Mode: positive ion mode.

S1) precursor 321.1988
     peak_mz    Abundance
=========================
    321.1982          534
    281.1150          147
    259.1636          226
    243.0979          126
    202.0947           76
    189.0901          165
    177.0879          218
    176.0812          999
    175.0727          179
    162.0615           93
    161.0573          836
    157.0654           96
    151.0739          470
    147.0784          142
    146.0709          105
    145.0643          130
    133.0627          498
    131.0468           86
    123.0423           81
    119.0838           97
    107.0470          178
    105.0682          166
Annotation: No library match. Formula: undetermined. Retention 353 s.

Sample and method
Sample origin: Homo sapiens
Acquired on: maXis
Preparation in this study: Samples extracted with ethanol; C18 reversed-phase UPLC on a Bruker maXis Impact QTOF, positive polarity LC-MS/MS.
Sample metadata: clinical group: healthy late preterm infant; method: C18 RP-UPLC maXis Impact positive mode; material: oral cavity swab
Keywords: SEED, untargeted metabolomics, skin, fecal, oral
